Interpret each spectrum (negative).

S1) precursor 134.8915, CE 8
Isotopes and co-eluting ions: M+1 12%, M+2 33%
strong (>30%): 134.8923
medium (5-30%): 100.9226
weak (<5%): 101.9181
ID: Reads as inorganic or metal-containing ion. This scan alone may not settle the call. Confidence 0.78. RT = 19.1 min

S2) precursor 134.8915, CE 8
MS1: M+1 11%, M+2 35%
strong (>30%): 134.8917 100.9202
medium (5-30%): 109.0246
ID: Reads as inorganic or metal-containing ion. Confidence 0.80. RT = 19.3 min

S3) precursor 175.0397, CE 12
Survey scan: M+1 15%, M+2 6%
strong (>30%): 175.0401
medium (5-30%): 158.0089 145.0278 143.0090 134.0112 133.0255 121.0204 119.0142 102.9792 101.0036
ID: Best ion formula, uncertain: C10H7O3-. This scan alone may not settle the call. RT = 19.8 min

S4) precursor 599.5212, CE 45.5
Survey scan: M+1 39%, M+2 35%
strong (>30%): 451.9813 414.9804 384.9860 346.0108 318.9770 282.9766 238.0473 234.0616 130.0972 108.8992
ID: Best ion formula, uncertain: C36H71O6-. Much of the strong signal is not assigned to this ion. RT = 19.4 min

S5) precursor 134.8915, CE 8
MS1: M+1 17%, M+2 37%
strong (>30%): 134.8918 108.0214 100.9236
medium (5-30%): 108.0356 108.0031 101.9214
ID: Reads as inorganic or metal-containing ion. This scan alone may not settle the call. Confidence 0.78. RT = 19.7 min

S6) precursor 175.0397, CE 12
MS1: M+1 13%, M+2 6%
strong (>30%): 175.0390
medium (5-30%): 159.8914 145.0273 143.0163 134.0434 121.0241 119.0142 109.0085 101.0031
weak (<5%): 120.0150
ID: Probably not a sample metabolite as such: calcium adduct ion, CaC4H11N2O3-. This scan alone may not settle the call. Confidence 0.80. RT = 19.2 min

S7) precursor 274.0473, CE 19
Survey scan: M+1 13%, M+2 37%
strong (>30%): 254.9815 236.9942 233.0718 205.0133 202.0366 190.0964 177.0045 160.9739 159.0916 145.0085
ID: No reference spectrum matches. Formula: undetermined. RT = 19.4 min

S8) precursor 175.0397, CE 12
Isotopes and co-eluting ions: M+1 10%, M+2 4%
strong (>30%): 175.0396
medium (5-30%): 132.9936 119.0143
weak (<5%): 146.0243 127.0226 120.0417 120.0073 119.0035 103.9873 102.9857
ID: Best ion formula, uncertain: C10H7O3-. This scan alone may not settle the call. RT = 19.6 min

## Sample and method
Organism or sample type: Homo sapiens
Acquired on: Agilent 6550 QTOF
Preparation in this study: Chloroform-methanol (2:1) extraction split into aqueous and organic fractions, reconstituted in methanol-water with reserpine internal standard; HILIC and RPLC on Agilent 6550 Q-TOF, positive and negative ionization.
Run details: method: HILIC negative mode; clinical group: unexplained infertility; material: follicular fluid; fertility status: UI; sample source: Follicular fluid
Study: Dysregulated Follicular Fluid Metabolism in Women with Unexplained Infertility
